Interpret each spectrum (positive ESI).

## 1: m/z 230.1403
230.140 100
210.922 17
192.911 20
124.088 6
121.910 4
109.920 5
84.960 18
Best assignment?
Likely inorganic or metal-containing ion. A better scan would help confirm this. It comes off at 3.9 min.

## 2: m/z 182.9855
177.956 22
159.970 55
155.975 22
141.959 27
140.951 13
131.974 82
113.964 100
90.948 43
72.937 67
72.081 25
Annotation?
Likely inorganic or metal-containing ion. It comes off at 4.1 min.

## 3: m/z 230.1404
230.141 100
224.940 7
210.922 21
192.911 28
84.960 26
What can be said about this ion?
Likely inorganic or metal-containing ion. It comes off at 4.4 min.

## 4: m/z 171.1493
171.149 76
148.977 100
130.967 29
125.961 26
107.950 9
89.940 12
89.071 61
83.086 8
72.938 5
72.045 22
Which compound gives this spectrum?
Ion formula probably C9H19N2O+. It comes off at 3.7 min.

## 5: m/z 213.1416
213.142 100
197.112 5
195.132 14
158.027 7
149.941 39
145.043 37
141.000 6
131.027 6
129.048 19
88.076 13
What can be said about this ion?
Neutral losses: H2O to 195.132. It comes off at 3.6 min.

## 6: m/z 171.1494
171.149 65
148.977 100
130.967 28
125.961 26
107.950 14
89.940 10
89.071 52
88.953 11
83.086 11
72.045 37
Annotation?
Ion formula probably C9H19N2O+. It comes off at 4.3 min.

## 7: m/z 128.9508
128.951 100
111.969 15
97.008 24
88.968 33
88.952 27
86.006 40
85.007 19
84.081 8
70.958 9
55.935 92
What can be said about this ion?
Likely inorganic or metal-containing ion. It comes off at 3.4 min.

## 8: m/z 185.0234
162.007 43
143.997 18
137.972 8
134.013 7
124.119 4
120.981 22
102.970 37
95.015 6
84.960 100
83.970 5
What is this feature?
Likely calcium adduct ion: CaC5H9N2O3+. It comes off at 3.6 min.

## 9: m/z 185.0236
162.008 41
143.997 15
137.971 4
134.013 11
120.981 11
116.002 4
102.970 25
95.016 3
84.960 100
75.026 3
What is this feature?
Likely calcium adduct ion: CaC5H9N2O3+. It comes off at 4.1 min.

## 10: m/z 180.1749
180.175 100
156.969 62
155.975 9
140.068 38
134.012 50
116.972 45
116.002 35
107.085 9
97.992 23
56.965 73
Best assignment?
Composition C12H22N+; not identified further. A better scan would help confirm this. Some main peaks are unassigned, so the spectrum may be mixed. It comes off at 4.3 min.

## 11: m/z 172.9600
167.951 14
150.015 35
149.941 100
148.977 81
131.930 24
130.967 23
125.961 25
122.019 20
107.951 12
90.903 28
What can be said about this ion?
Likely inorganic or metal-containing ion. It comes off at 4.2 min.

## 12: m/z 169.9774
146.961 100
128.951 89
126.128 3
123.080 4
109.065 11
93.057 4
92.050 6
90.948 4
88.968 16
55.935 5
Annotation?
Likely inorganic or metal-containing ion. It comes off at 3.5 min.

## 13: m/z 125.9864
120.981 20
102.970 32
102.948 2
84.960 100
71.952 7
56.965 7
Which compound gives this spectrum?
Likely calcium adduct ion: CaC3H4NO2+. It comes off at 4.3 min.

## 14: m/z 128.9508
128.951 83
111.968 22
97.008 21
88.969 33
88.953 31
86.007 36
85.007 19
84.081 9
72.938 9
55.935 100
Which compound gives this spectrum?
Likely inorganic or metal-containing ion. It comes off at 3.9 min.

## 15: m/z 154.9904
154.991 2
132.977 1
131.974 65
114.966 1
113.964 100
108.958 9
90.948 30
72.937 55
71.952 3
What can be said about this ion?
Likely inorganic or metal-containing ion. It comes off at 4.2 min.

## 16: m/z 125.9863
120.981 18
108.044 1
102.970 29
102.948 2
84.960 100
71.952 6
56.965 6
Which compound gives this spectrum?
Likely calcium adduct ion: CaC3H4NO2+. It comes off at 3.8 min.

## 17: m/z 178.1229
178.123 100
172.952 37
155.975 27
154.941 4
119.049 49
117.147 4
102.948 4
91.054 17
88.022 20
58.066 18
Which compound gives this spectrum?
Composition C11H16NO+; not identified further. It comes off at 4.4 min.

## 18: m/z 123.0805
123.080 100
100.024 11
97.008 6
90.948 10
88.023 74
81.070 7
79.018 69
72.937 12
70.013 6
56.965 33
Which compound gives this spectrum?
Ion C8H11O+, likely [M+H]+ of C8H10O; structure open. It comes off at 3.6 min.

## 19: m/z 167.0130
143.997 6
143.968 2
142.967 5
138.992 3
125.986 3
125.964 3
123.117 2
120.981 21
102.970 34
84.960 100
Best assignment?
Likely inorganic or metal-containing ion. It comes off at 4.3 min.

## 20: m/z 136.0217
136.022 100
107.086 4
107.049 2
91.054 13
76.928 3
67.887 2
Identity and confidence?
Ion formula probably C7H6NS+. It comes off at 3.6 min.

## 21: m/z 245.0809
245.080 100 precursor
240.910 28
203.071 70 C12H11O3+ (loss of C2H2O)
200.166 7
79.883 7
59.034 5
What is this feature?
Ion C14H13O4+, likely [M+H]+ of C14H12O4; structure open. It comes off at 3.8 min.
Possible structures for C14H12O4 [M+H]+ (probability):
  8-methoxy-3,4-dihydro-2H-benzo[c]chromene-1,6-dione, COc1ccc2c3c(oc(=O)c2c1)CCCC3=O, p=6%
  (2-oxo-8-prop-2-enylchromen-7-yl) acetate, C=CCc1c(OC(C)=O)ccc2ccc(=O)oc12, p=4%
  other, p=90%

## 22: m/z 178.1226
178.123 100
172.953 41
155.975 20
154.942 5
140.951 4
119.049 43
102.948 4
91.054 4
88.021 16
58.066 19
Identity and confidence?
Composition C11H16NO+; not identified further. It comes off at 3.4 min.

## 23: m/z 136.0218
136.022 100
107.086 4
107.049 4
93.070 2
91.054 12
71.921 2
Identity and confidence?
Ion formula probably C7H6NS+. It comes off at 4.2 min.

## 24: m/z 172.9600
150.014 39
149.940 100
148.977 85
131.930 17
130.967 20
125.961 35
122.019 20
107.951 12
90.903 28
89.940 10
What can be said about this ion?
Likely inorganic or metal-containing ion. It comes off at 3.7 min.

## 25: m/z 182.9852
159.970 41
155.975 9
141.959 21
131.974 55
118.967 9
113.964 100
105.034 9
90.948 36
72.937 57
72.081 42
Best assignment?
Likely inorganic or metal-containing ion. It comes off at 3.6 min.

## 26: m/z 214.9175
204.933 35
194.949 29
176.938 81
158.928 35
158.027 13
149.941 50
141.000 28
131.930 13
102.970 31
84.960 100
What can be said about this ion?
Likely inorganic or metal-containing ion. It comes off at 3.7 min.

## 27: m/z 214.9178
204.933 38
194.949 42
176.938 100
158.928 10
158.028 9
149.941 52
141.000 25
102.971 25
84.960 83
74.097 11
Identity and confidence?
Likely inorganic or metal-containing ion. It comes off at 4.2 min.

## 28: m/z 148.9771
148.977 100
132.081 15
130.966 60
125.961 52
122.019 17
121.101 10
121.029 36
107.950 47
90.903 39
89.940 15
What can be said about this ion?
Neutral losses: H2O to 130.966. It comes off at 3.3 min.

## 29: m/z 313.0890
313.089 100 precursor
266.911 11
248.900 24
181.047 10 C7H10NaO4+
159.065 24 C7H11O4+
155.032 25 C5H8NaO4+
149.100 7
99.044 14 C5H7O2+
84.960 8
64.904 6
What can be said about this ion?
Ion C12H18NaO8+, likely [M+Na]+ of C12H18O8; structure open. A better scan would help confirm this. It comes off at 3.6 min.
Possible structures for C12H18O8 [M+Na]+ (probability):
  COC(=O)CCC(=O)OCCOC(=O)CCC(=O)OC, p=15%
  2,3-diacetyloxypropyl 2-acetyloxypropanoate, CC(=O)OCC(COC(=O)C(C)OC(C)=O)OC(C)=O, p=6%
  2-(2-acetyloxypropanoyloxy)ethyl 2-acetyloxypropanoate, CC(=O)OC(C)C(=O)OCCOC(=O)C(C)OC(C)=O, p=5%
  other, p=74%

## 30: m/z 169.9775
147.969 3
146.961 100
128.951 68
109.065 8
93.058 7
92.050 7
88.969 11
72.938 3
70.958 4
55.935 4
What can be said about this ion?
Likely inorganic or metal-containing ion. It comes off at 4.0 min.

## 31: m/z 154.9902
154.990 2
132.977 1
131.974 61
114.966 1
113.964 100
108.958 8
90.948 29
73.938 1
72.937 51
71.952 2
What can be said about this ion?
Likely inorganic or metal-containing ion. It comes off at 3.7 min.

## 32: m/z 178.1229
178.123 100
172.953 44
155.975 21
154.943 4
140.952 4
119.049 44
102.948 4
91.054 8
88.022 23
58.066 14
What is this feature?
Composition C11H16NO+; not identified further. It comes off at 3.9 min.

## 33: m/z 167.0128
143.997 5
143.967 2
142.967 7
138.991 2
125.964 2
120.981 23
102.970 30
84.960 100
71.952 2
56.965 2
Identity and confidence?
Likely inorganic or metal-containing ion. It comes off at 3.7 min.

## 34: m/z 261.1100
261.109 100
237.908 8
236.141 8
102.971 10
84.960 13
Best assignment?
Likely inorganic or metal-containing ion. A better scan would help confirm this. It comes off at 4.2 min.

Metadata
Acquired on: Q Exactive
Run type: standard
Method: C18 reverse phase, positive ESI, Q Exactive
Study: ONR Primary Bile acids
MassIVE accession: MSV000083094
